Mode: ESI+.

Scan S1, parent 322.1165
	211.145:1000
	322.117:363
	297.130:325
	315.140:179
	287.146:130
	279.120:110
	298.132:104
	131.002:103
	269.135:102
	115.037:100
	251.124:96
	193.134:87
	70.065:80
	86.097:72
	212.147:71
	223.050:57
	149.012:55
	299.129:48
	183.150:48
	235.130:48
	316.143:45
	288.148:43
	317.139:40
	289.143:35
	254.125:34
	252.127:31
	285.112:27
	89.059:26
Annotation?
Ion formula C16H17N3NaO3+; adduct and structure open. Another ion of the same compound would help confirm this. Some main peaks are unassigned, so the spectrum may be mixed. Eluted at 8.5 min.

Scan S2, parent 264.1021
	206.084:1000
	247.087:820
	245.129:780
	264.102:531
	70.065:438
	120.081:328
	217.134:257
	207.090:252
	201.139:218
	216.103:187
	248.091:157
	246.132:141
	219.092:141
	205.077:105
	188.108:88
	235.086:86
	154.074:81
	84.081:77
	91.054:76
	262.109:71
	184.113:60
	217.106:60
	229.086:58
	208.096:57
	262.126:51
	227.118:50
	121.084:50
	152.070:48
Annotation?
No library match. Formula: undetermined. Small ions: 91.054 C7H7+, 84.081 C5H10N+, 70.065 C4H8N+. Eluted at 9.5 min.

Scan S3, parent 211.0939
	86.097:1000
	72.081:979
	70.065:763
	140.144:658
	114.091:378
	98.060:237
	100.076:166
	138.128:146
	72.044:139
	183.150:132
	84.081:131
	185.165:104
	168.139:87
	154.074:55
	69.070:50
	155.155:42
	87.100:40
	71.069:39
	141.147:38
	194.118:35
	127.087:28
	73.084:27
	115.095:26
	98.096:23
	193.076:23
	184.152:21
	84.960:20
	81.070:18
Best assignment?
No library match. Formula: undetermined. Small ions: 100.076 C5H10NO+, 72.081 C4H10N+, 72.044 C3H6NO+, 70.065 C4H8N+. Eluted at 9.9 min.

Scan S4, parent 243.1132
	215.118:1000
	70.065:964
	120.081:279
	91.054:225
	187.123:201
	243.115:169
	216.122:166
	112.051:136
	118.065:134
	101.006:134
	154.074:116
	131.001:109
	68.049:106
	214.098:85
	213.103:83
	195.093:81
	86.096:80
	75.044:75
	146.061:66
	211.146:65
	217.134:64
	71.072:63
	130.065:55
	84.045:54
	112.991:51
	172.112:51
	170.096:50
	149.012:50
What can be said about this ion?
Likely formula C14H14N2O2 ([M+H]+, ion C14H15N2O2+). Likely class: Carboxylic acids and derivatives. Eluted at 8.7 min.
Peak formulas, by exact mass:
  68.049 C4H6N+
  70.065 C4H8N+
  75.044 C3H7O2+
  84.045 C4H6NO+
  91.054 C7H7+
  118.065 C8H8N+
  120.081 C8H10N+
  130.065 C9H8N+
  146.061 C9H8NO+ loss of C5H7NO
  154.074 C7H10N2O2+•
  170.096 C12H12N+ loss of C2H3NO2
  172.112 C12H14N+ loss of C2HNO2
  187.123 C12H15N2+ loss of C2O2
  195.093 C13H11N2+ loss of CH4O2
  213.103 C13H13N2O+ loss of CH2O
  215.118 C13H15N2O+ loss of CO
  243.115 C14H15N2O2+ (precursor)
Chance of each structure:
  O=C1NC(=Cc2ccccc2)C(=O)N2CCCC12 as [M+H]+: 0.23
  cyclo(-L-Phe-D-6-Hyp), O=C1C(Cc2ccccc2)N=C(O)C2(O)CCCN12 as [M+H-H2O]+: 0.10
  O=C1NC(C(O)c2ccccc2)C(=O)N2CCCC12 as [M+H-H2O]+: 0.06
  Penicillatide B, O=C1NC(O)(Cc2ccccc2)C(=O)N2CCCC12 as [M+H-H2O]+: 0.04
  other: 0.57

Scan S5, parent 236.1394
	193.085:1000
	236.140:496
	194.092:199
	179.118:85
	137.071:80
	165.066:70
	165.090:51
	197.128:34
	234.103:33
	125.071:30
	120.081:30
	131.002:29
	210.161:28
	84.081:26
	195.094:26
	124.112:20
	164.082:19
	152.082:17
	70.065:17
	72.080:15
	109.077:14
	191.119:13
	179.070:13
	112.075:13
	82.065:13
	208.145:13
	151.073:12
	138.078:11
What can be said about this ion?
Likely formula C12H17N3O2 ([M+H]+, ion C12H18N3O2+). Eluted at 10.0 min.
Peak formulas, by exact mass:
  137.071 C7H9N2O+ loss of C5H9NO
  165.066 C8H9N2O2+ loss of C4H9N
  179.118 C10H15N2O+ loss of C2H3NO
  193.085 C9H11N3O2+•
  194.092 C9H12N3O2+ loss of C3H6
  236.140 C12H18N3O2+ (precursor)
Chance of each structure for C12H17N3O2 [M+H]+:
  Cc1nc2n(c(=O)c1C)CC(=O)NC2C(C)C (in silico): 0.12
  other: 0.88

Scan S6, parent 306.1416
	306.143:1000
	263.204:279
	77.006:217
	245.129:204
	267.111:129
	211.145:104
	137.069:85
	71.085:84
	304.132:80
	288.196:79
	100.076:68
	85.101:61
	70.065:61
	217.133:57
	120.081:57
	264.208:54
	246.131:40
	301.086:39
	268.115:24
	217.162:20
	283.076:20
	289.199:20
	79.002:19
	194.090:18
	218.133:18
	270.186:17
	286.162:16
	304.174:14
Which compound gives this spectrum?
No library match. Formula: undetermined. Small ions: 120.081 C8H10N+, 85.101 C6H13+, 71.085 C5H11+, 70.065 C4H8N+. Eluted at 9.0 min.

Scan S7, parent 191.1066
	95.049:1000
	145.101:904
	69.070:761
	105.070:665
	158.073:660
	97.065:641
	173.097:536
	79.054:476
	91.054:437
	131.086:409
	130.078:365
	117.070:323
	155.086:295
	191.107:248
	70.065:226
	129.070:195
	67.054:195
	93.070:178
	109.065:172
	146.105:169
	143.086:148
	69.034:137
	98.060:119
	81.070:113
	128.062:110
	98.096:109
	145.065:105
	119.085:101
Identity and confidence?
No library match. Formula: undetermined. Losses from the precursor: H2O to 173.097, 2 H2O to 155.086, CH2O2 to 145.101, C2H4O2 to 131.086. Small ions: 145.101 C11H13+, 143.086 C11H11+, 131.086 C10H11+, 129.070 C10H9+, 119.085 C9H11+, 117.070 C9H9+, 105.070 C8H9+, 98.096 C6H12N+, 97.065 C6H9O+, 95.049 C6H7O+, 93.070 C7H9+, 91.054 C7H7+, 81.070 C6H9+, 79.054 C6H7+, 70.065 C4H8N+, 69.070 C5H9+, 69.034 C4H5O+, 67.054 C5H7+. Eluted at 9.8 min.

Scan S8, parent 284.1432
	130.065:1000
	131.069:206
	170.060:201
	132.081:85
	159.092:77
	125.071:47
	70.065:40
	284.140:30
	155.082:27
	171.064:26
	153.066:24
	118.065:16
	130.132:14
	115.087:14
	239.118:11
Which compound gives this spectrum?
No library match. Candidate ion formulas, none certain: C21H18N+, score 0.65; C13H22N3O2S+, score 0.12. Under C21H18N+: assigned ions: 132.081 C9H10N+, 130.065 C9H8N+, 70.065 C4H8N+. Eluted at 10.1 min.

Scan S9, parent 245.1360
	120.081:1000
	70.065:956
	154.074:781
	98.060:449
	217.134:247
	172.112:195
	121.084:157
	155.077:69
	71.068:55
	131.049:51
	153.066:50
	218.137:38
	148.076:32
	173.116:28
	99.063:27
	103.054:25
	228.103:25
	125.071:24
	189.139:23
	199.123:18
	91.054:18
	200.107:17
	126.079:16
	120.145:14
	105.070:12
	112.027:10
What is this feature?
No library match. Formula: undetermined. Losses from the precursor: C3H9NO2 to 154.074. Small ions: 120.081 C8H10N+, 70.065 C4H8N+. Eluted at 9.6 min.

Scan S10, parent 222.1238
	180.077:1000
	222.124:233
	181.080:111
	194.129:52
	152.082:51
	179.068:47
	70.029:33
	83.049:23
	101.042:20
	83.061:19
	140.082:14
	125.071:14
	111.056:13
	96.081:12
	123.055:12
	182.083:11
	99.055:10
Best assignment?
Tentative composition C11H16N3O2+. Eluted at 8.7 min.
Peak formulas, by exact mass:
  152.082 C7H10N3O+ loss of C4H6O
  180.077 C8H10N3O2+ loss of C3H6
  194.129 C10H16N3O+ loss of CO
  222.124 C11H16N3O2+ (precursor)

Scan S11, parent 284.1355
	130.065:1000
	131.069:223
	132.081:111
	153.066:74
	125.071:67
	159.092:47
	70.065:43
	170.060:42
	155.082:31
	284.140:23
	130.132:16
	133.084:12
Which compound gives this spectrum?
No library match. Candidate ion formulas, none certain: C11H18N5O4+, score 0.50. Small ions: 153.066 C7H9N2O2+, 132.081 C9H10N+, 130.065 C9H8N+, 125.071 C6H9N2O+. Eluted at 9.3 min.

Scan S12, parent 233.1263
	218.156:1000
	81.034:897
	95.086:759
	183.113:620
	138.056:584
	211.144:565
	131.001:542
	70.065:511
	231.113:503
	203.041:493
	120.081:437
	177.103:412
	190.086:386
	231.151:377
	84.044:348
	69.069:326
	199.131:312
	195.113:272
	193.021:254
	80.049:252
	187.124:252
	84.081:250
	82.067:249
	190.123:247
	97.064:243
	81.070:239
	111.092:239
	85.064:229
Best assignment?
Tentative composition C11H18N2NaO2+. Another ion of the same compound would help confirm this. Eluted at 8.8 min.
Peak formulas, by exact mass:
  70.065 C4H8N+
  80.049 C5H6N+
  81.034 C5H5O+
  81.070 C6H9+
  84.044 C4H6NO+
  84.081 C5H10N+
  85.064 C5H9O+
  95.086 C7H11+
  97.064 C6H9O+
  111.092 C6H11N2+
  120.081 C8H10N+
  138.056 C7H8NO2+ loss of C4H10NNa
  177.103 C10H13N2O+ loss of CH5NaO
  183.113 C9H15N2O2+ loss of C2H3Na
  195.113 C10H15N2O2+ loss of CH3Na

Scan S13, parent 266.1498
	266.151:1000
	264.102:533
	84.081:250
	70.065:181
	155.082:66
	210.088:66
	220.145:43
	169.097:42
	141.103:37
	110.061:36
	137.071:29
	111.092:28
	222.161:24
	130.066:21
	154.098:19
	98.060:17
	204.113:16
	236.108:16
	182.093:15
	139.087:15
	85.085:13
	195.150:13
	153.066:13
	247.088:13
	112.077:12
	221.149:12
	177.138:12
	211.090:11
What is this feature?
Ion formula C13H20N3O3+; adduct and structure open. Eluted at 9.4 min.
Peak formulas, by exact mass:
  70.065 C4H8N+
  84.081 C5H10N+
  110.061 C6H8NO+
  111.092 C6H11N2+
  137.071 C7H9N2O+
  141.103 C7H13N2O+
  155.082 C7H11N2O2+
  169.097 C8H13N2O2+ loss of C5H7NO
  210.088 C9H12N3O3+ loss of C4H8
  220.145 C12H18N3O+ loss of CH2O2
  222.161 C12H20N3O+ loss of CO2
  266.151 C13H20N3O3+ (precursor)

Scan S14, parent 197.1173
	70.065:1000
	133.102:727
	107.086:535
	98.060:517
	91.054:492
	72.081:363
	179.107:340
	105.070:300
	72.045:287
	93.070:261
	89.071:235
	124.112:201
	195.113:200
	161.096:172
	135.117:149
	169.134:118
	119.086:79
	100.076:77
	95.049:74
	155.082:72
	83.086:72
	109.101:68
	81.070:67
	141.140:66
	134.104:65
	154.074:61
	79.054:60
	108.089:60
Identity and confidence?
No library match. Formula: undetermined. Losses from the precursor: H2O to 179.107, 2 H2O to 161.096, CH2O2 + H2O to 133.102. Small ions: 135.117 C10H15+, 133.102 C10H13+, 124.112 C8H14N+, 119.086 C9H11+, 109.101 C8H13+, 107.086 C8H11+, 105.070 C8H9+, 95.049 C6H7O+, 93.070 C7H9+, 91.054 C7H7+, 89.071 C3H9N2O+, 83.086 C6H11+, 81.070 C6H9+, 79.054 C6H7+, 72.081 C4H10N+. Eluted at 9.8 min.

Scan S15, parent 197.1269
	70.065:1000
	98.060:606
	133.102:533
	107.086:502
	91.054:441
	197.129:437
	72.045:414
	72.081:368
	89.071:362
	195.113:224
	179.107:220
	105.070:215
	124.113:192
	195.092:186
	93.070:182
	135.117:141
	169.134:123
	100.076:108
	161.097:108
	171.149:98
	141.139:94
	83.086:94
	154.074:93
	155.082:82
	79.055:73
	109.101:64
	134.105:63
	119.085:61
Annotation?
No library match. Formula: undetermined. Small ions: 169.134 C9H17N2O+, 141.139 C8H17N2+, 119.085 C9H11+, 109.101 C8H13+, 107.086 C8H11+, 105.070 C8H9+, 100.076 C5H10NO+, 98.060 C5H8NO+, 93.070 C7H9+, 91.054 C7H7+, 89.071 C3H9N2O+, 83.086 C6H11+, 72.081 C4H10N+, 72.045 C3H6NO+, 70.065 C4H8N+. Eluted at 9.8 min.

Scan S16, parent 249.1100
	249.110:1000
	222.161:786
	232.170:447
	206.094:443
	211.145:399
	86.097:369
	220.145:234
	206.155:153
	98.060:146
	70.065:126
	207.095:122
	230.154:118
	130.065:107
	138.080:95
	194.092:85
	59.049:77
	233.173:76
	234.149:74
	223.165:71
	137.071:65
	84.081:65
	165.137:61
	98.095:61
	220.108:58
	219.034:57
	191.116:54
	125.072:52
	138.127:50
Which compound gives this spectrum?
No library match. Formula: undetermined. Small ions: 130.065 C9H8N+, 125.072 C6H9N2O+, 86.097 C5H12N+, 84.081 C5H10N+, 70.065 C4H8N+, 59.049 C3H7O+. Eluted at 9.4 min.

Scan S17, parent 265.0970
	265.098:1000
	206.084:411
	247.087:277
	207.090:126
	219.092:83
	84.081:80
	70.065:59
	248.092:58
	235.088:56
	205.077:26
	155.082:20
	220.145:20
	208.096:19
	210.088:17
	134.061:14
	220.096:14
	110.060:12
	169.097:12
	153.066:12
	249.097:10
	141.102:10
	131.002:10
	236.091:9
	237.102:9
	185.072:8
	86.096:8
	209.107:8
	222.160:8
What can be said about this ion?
Likely Perlolyrine, OCc1ccc(-c2nccc3c2[nH]c2ccccc23)o1 (C16H12N2O2, [M+H]+). Eluted at 9.5 min.
Peak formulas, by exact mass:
  205.077 C14H9N2+ loss of C2H4O2
  206.084 C14H10N2+•
  219.092 C15H11N2+ loss of CH2O2
  235.088 C15H11N2O+ loss of CH2O
  247.087 C16H11N2O+ loss of H2O
  265.098 C16H13N2O2+ (precursor)
Chance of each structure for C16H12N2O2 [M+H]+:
  Perlolyrine, OCc1ccc(-c2nccc3c2[nH]c2ccccc23)o1: 0.71
  other: 0.29

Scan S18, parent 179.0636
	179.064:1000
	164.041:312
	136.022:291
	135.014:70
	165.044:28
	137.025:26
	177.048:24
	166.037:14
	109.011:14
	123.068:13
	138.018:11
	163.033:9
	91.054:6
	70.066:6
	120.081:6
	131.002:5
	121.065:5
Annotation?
Tentatively N,N-dimethyl-1,3-benzothiazol-2-amine, CN(C)c1nc2ccccc2s1 (C9H10N2S, [M+H]+). Eluted at 9.1 min.
Peak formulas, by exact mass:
  109.011 C6H5S+ loss of C3H6N2
  135.014 C7H5NS+•
  136.022 C7H6NS+ loss of C2H5N
  164.041 C8H8N2S+•
  179.064 C9H11N2S+ (precursor)
Chance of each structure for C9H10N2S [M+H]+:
  N,N-dimethyl-1,3-benzothiazol-2-amine, CN(C)c1nc2ccccc2s1: 0.67
  other: 0.33

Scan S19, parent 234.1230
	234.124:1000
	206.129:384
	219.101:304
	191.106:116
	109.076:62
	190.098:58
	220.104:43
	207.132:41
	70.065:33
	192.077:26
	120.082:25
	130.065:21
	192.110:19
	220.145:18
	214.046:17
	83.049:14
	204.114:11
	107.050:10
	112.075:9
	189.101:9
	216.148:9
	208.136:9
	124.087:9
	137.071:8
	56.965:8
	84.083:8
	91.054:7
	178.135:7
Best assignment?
Tentative composition C12H16N3O2+. Eluted at 9.4 min.
Peak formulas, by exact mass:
  70.065 C4H8N+
  109.076 C6H9N2+
  120.082 C8H10N+
  130.065 C9H8N+
  190.098 C10H12N3O+ loss of C2H4O
  191.106 C10H13N3O+•
  192.077 C9H10N3O2+ loss of C3H6
  206.129 C11H16N3O+ loss of CO
  219.101 C11H13N3O2+•
  234.124 C12H16N3O2+ (precursor)

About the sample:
MS platform: maXis
Preparation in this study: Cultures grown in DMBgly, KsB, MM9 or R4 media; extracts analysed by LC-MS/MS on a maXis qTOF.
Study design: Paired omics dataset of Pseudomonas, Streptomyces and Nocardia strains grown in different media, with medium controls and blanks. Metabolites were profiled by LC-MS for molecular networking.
Run type: medium control
Medium: KsB
Dataset: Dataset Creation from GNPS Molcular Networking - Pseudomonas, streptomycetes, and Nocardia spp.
